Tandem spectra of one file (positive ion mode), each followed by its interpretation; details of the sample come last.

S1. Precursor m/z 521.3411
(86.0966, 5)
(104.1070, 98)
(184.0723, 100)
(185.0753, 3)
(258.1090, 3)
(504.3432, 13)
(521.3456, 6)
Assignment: Low-mass fragments fit 104.1070 C5H14NO+, 86.0966 C5H12N+. Often a marker: 104.1070 (choline); isomers are possible. Formula: undetermined. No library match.

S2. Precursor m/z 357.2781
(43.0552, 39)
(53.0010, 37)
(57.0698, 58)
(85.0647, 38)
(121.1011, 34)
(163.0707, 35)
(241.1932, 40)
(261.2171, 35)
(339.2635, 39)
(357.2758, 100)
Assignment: Low-mass fragments fit 121.1011 C9H13+, 85.0647 C5H9O+, 57.0698 C4H9+. Formula: undetermined. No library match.

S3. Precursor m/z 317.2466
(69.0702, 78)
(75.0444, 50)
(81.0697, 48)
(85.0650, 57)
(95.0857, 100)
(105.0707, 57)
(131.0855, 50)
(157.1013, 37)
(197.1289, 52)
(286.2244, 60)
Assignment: Composition C21H33O2+; not identified further.

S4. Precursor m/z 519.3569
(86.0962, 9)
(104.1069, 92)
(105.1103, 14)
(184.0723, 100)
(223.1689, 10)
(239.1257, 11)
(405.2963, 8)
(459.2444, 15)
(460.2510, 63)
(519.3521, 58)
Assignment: Low-mass fragments fit 104.1069 C5H14NO+, 86.0962 C5H12N+. Often a marker: 104.1069 (choline); isomers are possible. Formula: undetermined. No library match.

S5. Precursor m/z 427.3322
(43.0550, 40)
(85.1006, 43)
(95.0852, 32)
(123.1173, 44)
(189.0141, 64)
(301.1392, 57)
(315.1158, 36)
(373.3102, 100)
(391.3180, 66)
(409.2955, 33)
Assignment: Low-mass fragments fit 123.1173 C9H15+, 95.0852 C7H11+, 85.1006 C6H13+, 43.0550 C3H7+. Formula: undetermined. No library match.

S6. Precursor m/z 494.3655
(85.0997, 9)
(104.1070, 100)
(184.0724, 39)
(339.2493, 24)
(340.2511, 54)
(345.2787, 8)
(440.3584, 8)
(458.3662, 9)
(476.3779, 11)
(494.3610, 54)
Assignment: Low-mass fragments fit 104.1070 C5H14NO+. Often a marker: 104.1070 (choline); isomers are possible. Formula: undetermined. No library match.

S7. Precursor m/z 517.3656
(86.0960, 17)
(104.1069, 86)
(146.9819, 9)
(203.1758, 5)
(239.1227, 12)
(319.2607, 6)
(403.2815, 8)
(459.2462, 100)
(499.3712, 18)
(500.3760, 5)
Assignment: Low-mass fragments fit 104.1069 C5H14NO+, 86.0960 C5H12N+. Often a marker: 104.1069 (choline); isomers are possible. Formula: undetermined. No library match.

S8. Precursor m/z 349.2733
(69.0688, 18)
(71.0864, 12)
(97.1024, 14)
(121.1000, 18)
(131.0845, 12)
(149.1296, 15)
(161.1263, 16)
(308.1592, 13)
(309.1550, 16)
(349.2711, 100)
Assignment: Tentative composition C22H37O3+.

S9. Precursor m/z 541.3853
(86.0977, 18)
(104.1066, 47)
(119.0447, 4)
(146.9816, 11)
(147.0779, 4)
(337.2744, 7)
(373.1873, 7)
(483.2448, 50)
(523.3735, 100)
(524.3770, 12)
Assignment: Neutral losses: H2O to 523.3735. Low-mass fragments fit 104.1066 C5H14NO+. Often a marker: 104.1066 (choline); isomers are possible. Formula: undetermined. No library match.

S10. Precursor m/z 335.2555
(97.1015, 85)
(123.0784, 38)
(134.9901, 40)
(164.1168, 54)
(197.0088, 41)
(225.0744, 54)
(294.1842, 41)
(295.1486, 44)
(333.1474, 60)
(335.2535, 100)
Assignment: Low-mass fragments fit 97.1015 C7H13+. Formula: undetermined. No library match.

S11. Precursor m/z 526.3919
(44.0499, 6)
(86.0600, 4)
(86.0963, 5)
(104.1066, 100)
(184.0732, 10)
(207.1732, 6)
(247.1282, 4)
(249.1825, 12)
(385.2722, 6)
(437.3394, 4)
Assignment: Low-mass fragments fit 104.1066 C5H14NO+, 44.0499 C2H6N+. Often a marker: 104.1066 (choline); isomers are possible. Formula: undetermined. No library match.

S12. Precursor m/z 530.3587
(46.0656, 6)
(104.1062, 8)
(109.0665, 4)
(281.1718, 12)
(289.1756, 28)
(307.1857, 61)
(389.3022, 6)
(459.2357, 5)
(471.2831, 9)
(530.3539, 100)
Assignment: Low-mass fragments fit 104.1062 C5H14NO+, 46.0656 C2H8N+. Formula: undetermined. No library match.

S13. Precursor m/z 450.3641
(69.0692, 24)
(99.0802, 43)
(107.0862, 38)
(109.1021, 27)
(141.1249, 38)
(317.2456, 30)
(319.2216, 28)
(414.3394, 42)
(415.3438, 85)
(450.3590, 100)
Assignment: Low-mass fragments fit 107.0862 C8H11+, 69.0692 C5H9+. Formula: undetermined. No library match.

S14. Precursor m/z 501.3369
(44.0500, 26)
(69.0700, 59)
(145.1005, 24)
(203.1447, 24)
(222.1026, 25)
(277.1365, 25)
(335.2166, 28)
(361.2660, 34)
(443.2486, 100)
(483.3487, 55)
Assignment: Low-mass fragments fit 145.1005 C11H13+, 69.0700 C5H9+, 44.0500 C2H6N+. Formula: undetermined. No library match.

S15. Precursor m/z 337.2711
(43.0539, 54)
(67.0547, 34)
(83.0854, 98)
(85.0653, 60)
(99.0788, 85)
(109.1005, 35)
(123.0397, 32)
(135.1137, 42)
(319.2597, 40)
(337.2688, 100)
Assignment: Low-mass fragments fit 109.1005 C8H13+, 85.0653 C5H9O+, 83.0854 C6H11+, 67.0547 C5H7+, 43.0539 C3H7+. Formula: undetermined. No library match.

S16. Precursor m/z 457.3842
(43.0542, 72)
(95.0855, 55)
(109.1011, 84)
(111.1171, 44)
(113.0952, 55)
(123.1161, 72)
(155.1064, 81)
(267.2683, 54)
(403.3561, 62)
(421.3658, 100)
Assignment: Low-mass fragments fit 155.1064 C9H15O2+, 123.1161 C9H15+, 111.1171 C8H15+, 109.1011 C8H13+, 95.0855 C7H11+, 43.0542 C3H7+. Formula: undetermined. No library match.

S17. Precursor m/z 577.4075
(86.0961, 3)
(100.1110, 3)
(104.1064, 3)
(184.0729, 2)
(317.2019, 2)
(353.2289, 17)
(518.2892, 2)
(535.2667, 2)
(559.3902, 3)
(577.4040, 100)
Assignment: Low-mass fragments fit 104.1064 C5H14NO+, 86.0961 C5H12N+. Often a marker: 104.1064 (choline); isomers are possible. Formula: undetermined. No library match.

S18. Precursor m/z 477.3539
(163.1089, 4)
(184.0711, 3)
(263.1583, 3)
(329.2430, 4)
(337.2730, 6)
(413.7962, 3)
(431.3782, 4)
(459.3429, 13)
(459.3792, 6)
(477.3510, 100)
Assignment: Neutral losses: H2O to 459.3429. Formula: undetermined. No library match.

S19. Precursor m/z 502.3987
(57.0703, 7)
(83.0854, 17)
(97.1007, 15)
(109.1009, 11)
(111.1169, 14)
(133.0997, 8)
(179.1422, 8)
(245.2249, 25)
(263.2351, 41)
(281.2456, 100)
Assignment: Low-mass fragments fit 111.1169 C8H15+, 109.1009 C8H13+, 97.1007 C7H13+, 83.0854 C6H11+, 57.0703 C4H9+. Formula candidates: C30H52N3O3+, score 0.34. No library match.

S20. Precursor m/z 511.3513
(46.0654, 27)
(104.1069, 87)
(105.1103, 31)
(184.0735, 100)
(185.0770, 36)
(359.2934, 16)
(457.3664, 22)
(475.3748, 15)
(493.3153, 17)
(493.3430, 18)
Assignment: Neutral losses: H2O to 493.3430, HCl to 475.3748. Low-mass fragments fit 104.1069 C5H14NO+, 46.0654 C2H8N+. Often a marker: 104.1069 (choline); isomers are possible. Formula: undetermined. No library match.

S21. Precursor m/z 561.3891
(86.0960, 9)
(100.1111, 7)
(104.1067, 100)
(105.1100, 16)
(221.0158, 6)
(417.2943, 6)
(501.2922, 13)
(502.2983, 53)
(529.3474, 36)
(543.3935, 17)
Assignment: Low-mass fragments fit 104.1067 C5H14NO+, 86.0960 C5H12N+. Often a marker: 104.1067 (choline); isomers are possible. Formula: undetermined. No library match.

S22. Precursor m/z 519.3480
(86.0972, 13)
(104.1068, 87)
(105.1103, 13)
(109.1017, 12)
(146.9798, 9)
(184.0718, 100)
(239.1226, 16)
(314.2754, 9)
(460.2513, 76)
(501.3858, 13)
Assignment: Low-mass fragments fit 109.1017 C8H13+, 104.1068 C5H14NO+. Often a marker: 104.1068 (choline); isomers are possible. Formula: undetermined. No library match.

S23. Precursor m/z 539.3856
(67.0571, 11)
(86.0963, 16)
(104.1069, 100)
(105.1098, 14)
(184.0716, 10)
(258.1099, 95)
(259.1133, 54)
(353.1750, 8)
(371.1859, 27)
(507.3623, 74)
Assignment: Low-mass fragments fit 104.1069 C5H14NO+, 86.0963 C5H12N+. Often a marker: 104.1069 (choline); isomers are possible. Formula: undetermined. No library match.

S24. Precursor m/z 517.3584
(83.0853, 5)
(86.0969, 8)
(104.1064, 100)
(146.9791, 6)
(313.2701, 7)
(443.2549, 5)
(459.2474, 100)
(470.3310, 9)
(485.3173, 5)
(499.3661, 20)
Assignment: Low-mass fragments fit 104.1064 C5H14NO+, 86.0969 C5H12N+, 83.0853 C6H11+. Often a marker: 104.1064 (choline); isomers are possible. Formula: undetermined. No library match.

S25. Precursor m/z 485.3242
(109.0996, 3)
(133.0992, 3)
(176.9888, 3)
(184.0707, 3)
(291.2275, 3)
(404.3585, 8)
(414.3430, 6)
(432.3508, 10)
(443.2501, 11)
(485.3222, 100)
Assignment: Formula: undetermined. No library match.

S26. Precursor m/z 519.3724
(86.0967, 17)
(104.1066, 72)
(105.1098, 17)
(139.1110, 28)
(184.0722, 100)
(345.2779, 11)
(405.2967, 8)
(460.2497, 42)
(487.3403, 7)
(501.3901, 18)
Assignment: Low-mass fragments fit 104.1066 C5H14NO+, 86.0967 C5H12N+. Often a marker: 104.1066 (choline); isomers are possible. Formula: undetermined. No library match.

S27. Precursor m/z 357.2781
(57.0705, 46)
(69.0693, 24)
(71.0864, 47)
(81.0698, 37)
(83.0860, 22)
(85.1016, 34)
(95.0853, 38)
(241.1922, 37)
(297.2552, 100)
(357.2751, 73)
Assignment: Low-mass fragments fit 95.0853 C7H11+, 85.1016 C6H13+, 83.0860 C6H11+, 81.0698 C6H9+, 69.0693 C5H9+, 57.0705 C4H9+. Formula: undetermined. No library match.

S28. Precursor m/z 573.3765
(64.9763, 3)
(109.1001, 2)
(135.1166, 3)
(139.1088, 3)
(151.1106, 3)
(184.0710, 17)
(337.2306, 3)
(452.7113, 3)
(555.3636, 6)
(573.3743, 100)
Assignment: Low-mass fragments fit 135.1166 C10H15+. Formula: undetermined. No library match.

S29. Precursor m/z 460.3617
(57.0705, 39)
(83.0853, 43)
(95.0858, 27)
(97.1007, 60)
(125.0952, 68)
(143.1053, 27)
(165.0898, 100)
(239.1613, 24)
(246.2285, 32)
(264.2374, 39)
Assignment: Low-mass fragments fit 97.1007 C7H13+, 95.0858 C7H11+, 83.0853 C6H11+, 57.0705 C4H9+. Formula: undetermined. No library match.

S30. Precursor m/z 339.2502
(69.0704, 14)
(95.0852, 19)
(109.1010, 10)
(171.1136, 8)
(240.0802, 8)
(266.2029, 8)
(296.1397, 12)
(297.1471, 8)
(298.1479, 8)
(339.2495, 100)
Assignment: Low-mass fragments fit 109.1010 C8H13+, 95.0852 C7H11+, 69.0704 C5H9+. Formula: undetermined. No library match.

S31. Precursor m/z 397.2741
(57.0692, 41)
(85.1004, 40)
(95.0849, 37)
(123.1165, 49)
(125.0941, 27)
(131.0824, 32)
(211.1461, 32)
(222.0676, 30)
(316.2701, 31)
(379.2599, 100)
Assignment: Low-mass fragments fit 123.1165 C9H15+, 95.0849 C7H11+, 85.1004 C6H13+, 57.0692 C4H9+. Formula: undetermined. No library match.

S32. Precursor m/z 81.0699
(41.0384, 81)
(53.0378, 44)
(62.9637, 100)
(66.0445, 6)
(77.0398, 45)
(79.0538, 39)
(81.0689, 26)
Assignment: Tentative composition C6H9+.

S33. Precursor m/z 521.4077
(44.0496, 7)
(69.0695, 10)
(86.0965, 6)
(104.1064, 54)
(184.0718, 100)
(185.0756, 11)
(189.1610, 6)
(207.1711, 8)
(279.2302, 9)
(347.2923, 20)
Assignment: Low-mass fragments fit 104.1064 C5H14NO+, 86.0965 C5H12N+, 69.0695 C5H9+, 44.0496 C2H6N+. Often a marker: 104.1064 (choline); isomers are possible. Formula: undetermined. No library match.

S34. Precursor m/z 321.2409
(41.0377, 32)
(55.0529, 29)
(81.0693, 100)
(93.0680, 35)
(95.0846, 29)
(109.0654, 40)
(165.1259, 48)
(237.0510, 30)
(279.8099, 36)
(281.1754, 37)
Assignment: Composition C20H33O3+; not identified further.

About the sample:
Organism or sample type: Homo sapiens
MS platform: 6545 Q-TOF LC/MS
Dataset: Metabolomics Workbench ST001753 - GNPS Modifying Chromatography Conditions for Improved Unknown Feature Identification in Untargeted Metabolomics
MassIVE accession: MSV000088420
